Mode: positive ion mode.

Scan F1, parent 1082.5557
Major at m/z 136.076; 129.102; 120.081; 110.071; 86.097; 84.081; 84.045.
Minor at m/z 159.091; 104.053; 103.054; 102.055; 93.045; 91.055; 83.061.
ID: Small ions: 159.091 C10H11N2+, 120.081 C8H10N+, 110.071 C5H8N3+, 103.054 C8H7+, 102.055 C4H8NO2+, 93.045 C5H5N2+, 91.055 C7H7+, 86.097 C5H12N+, 84.081 C5H10N+, 84.045 C4H6NO+, 83.061 C4H7N2+. No confident formula. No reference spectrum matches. Elutes at 364 s.

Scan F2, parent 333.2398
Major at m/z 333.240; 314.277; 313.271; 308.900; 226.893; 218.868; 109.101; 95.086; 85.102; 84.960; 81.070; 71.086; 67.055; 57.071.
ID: Ion formula probably C19H34NaO3+. Another ion of the same compound would help confirm this. (p = 0.75). Elutes at 406 s.
Peak assignments: 57.071 C4H9+; 67.055 C5H7+; 71.086 C5H11+; 81.070 C6H9+; 85.102 C6H13+; 95.086 C7H11+; 109.101 C8H13+; 333.240 C19H34NaO3+ precursor

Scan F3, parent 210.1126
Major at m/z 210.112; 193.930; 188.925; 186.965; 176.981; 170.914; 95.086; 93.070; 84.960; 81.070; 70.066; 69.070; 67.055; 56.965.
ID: Ion formula probably C11H16NO3+. Another ion of the same compound would help confirm this. (p = 0.78). Elutes at 419 s.
Peak assignments: 67.055 C5H7+; 69.070 C5H9+; 70.066 C4H8N+; 81.070 C6H9+; 93.070 C7H9+; 95.086 C7H11+; 210.112 C11H16NO3+ precursor

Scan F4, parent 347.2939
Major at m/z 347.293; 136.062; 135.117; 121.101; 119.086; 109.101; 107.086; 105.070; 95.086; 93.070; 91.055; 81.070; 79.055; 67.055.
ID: Tentative formulas, best first: C23H39O2+ (score 0.86, explains 88%). Under C23H39O2+: peaks explained: 135.117 C10H15+, 121.101 C9H13+, 119.086 C9H11+, 109.101 C8H13+, 107.086 C8H11+, 105.070 C8H9+, 95.086 C7H11+, 93.070 C7H9+, 91.055 C7H7+, 81.070 C6H9+, 79.055 C6H7+, 67.055 C5H7+. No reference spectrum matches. Elutes at 419 s.

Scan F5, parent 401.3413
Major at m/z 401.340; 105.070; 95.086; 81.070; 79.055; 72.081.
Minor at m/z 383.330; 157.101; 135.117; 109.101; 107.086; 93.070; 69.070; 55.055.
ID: Likely formula C27H44O2 ([M+H]+, ion C27H45O2+). Likely class: Steroids and steroid derivatives. (p = 0.88). Elutes at 408 s.
Peak assignments: 55.055 C4H7+; 69.070 C5H9+; 79.055 C6H7+; 81.070 C6H9+; 93.070 C7H9+; 95.086 C7H11+; 105.070 C8H9+; 107.086 C8H11+; 109.101 C8H13+; 135.117 C10H15+; 157.101 C12H13+; 383.330 C27H43O+ (loss of H2O); 401.340 C27H45O2+ precursor
Candidates for C27H44O2 [M+H]+, with the chance of each: 0.31 7-Oxocholesterol, CC(C)CCCC(C)C1CCC2C3C(=O)C=C4CC(O)CCC4(C)C3CCC12C; 0.12 alfacalcidol, C=C1C(=CC=C2CCCC3(C)C2CCC3C(C)CCCC(C)C)CC(O)CC1O; 0.10 5.alpha.Cholest-7-ene-3.beta.ol-6-one, CC(C)CCCC(C)C1CCC2C3=CC(=O)C4CC(O)CCC4(C)C3CCC21C; 0.09 CC(C)CCCC(C)C1CCC2C3CCC4C(O)C(=O)C=CC4(C)C3CCC12C; 0.04 CC(C)CCCC(C)C1CCC2C3CCC4CC(=O)C(=O)CC4(C)C3CCC12C; 0.34 not listed

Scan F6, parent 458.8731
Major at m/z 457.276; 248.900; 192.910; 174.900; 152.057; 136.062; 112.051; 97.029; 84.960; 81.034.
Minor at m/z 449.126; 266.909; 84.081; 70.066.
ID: Reads as inorganic or metal-containing ion. (p = 0.80). Elutes at 379 s.

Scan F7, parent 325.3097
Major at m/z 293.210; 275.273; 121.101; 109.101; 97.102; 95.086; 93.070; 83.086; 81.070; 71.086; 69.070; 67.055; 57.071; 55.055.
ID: The ion is C21H41O2+. Likely class: Fatty Acyls. (p = 0.95). Elutes at 427 s.
Peak assignments: 55.055 C4H7+; 57.071 C4H9+; 67.055 C5H7+; 69.070 C5H9+; 71.086 C5H11+; 81.070 C6H9+; 83.086 C6H11+; 93.070 C7H9+; 95.086 C7H11+; 97.102 C7H13+; 109.101 C8H13+; 121.101 C9H13+; 275.273 C20H35+ (loss of CH6O2)

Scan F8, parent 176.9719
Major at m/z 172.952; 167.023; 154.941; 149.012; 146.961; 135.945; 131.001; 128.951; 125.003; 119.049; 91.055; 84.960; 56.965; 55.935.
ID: Probably not a sample metabolite as such: iron adduct ion, FeC4H6N2ONa+. (p = 0.92). Elutes at 447 s.

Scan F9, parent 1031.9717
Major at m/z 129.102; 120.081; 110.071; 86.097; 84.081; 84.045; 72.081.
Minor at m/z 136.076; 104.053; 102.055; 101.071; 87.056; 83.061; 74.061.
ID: Small ions: 136.076 C8H10NO+, 120.081 C8H10N+, 110.071 C5H8N3+, 102.055 C4H8NO2+, 101.071 C4H9N2O+, 87.056 C3H7N2O+, 86.097 C5H12N+, 84.081 C5H10N+, 84.045 C4H6NO+, 83.061 C4H7N2+, 74.061 C3H8NO+, 72.081 C4H10N+. No confident formula. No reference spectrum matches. Elutes at 368 s.

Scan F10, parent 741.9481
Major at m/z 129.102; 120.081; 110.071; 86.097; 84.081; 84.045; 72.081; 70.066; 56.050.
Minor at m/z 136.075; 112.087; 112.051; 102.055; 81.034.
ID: Small ions: 120.081 C8H10N+, 112.087 C5H10N3+, 112.051 C4H6N3O+, 110.071 C5H8N3+, 102.055 C4H8NO2+, 86.097 C5H12N+, 84.081 C5H10N+, 84.045 C4H6NO+, 81.034 C5H5O+, 72.081 C4H10N+, 70.066 C4H8N+, 56.050 C3H6N+. No confident formula. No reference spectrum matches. Elutes at 369 s.

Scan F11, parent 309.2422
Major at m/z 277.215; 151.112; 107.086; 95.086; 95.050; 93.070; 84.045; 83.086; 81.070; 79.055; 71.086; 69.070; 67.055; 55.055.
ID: A weak lead: FA 18:3;O methyl ester, C19H32O3, [M+H]+. (p = 0.62). Elutes at 416 s.
Peak assignments: 55.055 C4H7+; 67.055 C5H7+; 69.070 C5H9+; 71.086 C5H11+; 79.055 C6H7+; 81.070 C6H9+; 83.086 C6H11+; 93.070 C7H9+; 95.050 C6H7O+; 95.086 C7H11+; 107.086 C8H11+; 151.112 C10H15O+

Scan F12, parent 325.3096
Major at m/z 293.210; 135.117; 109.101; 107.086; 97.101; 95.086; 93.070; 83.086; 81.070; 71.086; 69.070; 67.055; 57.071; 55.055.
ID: The ion is C21H41O2+. Likely class: Fatty Acyls. (p = 0.95). Elutes at 405 s.
Peak assignments: 55.055 C4H7+; 57.071 C4H9+; 67.055 C5H7+; 69.070 C5H9+; 71.086 C5H11+; 81.070 C6H9+; 83.086 C6H11+; 93.070 C7H9+; 95.086 C7H11+; 97.101 C7H13+; 107.086 C8H11+; 109.101 C8H13+; 135.117 C10H15+

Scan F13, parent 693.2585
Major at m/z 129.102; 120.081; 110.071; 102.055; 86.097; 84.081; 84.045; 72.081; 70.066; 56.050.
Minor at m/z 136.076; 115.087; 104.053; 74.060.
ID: Small ions: 120.081 C8H10N+, 115.087 C5H11N2O+, 110.071 C5H8N3+, 102.055 C4H8NO2+, 86.097 C5H12N+, 84.081 C5H10N+, 84.045 C4H6NO+, 74.060 C3H8NO+, 72.081 C4H10N+, 70.066 C4H8N+, 56.050 C3H6N+. No confident formula. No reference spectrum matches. Elutes at 368 s.

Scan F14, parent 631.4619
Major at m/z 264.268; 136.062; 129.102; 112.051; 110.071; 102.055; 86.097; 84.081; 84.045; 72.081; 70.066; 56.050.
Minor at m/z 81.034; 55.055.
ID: Small ions: 112.051 C4H6N3O+, 110.071 C5H8N3+, 102.055 C4H8NO2+, 86.097 C5H12N+, 84.081 C5H10N+, 84.045 C4H6NO+, 81.034 C5H5O+, 72.081 C4H10N+, 70.066 C4H8N+, 56.050 C3H6N+, 55.055 C4H7+. Tentative formulas, best first: C32H63N4O8+ (score 0.12, explains 93%). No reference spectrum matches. Elutes at 365 s.

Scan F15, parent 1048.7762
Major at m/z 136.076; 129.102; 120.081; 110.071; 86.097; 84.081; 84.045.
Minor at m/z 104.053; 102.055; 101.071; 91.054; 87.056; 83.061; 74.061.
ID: Small ions: 120.081 C8H10N+, 110.071 C5H8N3+, 102.055 C4H8NO2+, 101.071 C4H9N2O+, 91.054 C7H7+, 87.056 C3H7N2O+, 86.097 C5H12N+, 84.081 C5H10N+, 84.045 C4H6NO+, 83.061 C4H7N2+, 74.061 C3H8NO+. No confident formula. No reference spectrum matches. Elutes at 368 s.

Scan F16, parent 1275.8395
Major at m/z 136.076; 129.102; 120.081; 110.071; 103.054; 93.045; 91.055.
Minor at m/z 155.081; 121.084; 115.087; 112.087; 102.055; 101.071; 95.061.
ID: Small ions: 120.081 C8H10N+, 115.087 C5H11N2O+, 112.087 C5H10N3+, 110.071 C5H8N3+, 103.054 C8H7+, 102.055 C4H8NO2+, 101.071 C4H9N2O+, 95.061 C5H7N2+, 93.045 C5H5N2+, 91.055 C7H7+. No confident formula. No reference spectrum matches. Elutes at 365 s.

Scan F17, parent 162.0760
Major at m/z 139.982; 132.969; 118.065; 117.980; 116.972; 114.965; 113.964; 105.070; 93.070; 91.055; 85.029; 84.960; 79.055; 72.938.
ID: The ion is C6H12NO4+. Another ion of the same compound would help confirm this. Some main peaks are unassigned, so the spectrum may be mixed. Elutes at 412 s.

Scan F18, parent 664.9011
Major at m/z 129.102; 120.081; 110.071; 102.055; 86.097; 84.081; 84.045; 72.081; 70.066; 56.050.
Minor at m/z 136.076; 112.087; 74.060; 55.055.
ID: Small ions: 120.081 C8H10N+, 112.087 C5H10N3+, 110.071 C5H8N3+, 102.055 C4H8NO2+, 86.097 C5H12N+, 84.081 C5H10N+, 84.045 C4H6NO+, 74.060 C3H8NO+, 72.081 C4H10N+, 70.066 C4H8N+, 56.050 C3H6N+, 55.055 C4H7+. No confident formula. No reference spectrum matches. Elutes at 366 s.

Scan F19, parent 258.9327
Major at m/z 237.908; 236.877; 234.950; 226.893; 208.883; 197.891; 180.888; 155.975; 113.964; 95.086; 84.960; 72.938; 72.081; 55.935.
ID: Reads as inorganic or metal-containing ion. (p = 0.65). Elutes at 380 s.

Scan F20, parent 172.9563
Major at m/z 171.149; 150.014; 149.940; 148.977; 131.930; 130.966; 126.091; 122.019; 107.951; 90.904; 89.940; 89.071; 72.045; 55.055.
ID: Reads as inorganic or metal-containing ion. (p = 0.80). Elutes at 412 s.

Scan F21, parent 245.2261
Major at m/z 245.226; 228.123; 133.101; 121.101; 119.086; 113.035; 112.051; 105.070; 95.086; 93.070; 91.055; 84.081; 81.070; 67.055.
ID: Small ions: 133.101 C10H13+, 121.101 C9H13+, 119.086 C9H11+, 105.070 C8H9+, 95.086 C7H11+, 93.070 C7H9+, 91.055 C7H7+, 81.070 C6H9+, 67.055 C5H7+. No confident formula. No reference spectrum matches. Elutes at 413 s.

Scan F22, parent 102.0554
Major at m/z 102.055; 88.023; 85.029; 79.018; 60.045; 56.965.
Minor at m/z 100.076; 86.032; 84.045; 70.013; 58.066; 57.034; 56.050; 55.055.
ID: Ion formula probably C4H8NO2+. (p = 0.67). Elutes at 450 s.
Peak assignments: 56.050 C3H6N+ (loss of CH2O2); 57.034 C3H5O+ (loss of CH3NO); 58.066 C3H8N+ (loss of CO2); 60.045 C2H6NO+ (loss of C2H2O); 84.045 C4H6NO+ (loss of H2O); 85.029 C4H5O2+ (loss of NH3); 102.055 C4H8NO2+ precursor

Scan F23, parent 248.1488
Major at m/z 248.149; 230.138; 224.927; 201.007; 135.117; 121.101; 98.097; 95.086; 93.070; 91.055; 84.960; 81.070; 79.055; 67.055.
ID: Ion formula probably C11H22NO5+. A better scan would help confirm this. (p = 0.84). Elutes at 409 s.
Peak assignments: 67.055 C5H7+; 79.055 C6H7+; 81.070 C6H9+; 91.055 C7H7+; 93.070 C7H9+; 95.086 C7H11+; 98.097 C6H12N+; 121.101 C9H13+; 135.117 C10H15+; 230.138 C11H20NO4+ (loss of H2O); 248.149 C11H22NO5+ precursor

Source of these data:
Sample origin: Mus musculus
Mass spectrometer: Q Exactive Plus
Study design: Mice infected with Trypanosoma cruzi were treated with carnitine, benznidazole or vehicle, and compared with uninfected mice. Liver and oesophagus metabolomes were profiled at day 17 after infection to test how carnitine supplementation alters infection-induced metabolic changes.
Time: 17 days after infection
Material: liver
Strain: C3H/HeJ
Method: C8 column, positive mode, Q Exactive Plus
Health: acute Chagas disease
Treatment: infected, carnitine
Study: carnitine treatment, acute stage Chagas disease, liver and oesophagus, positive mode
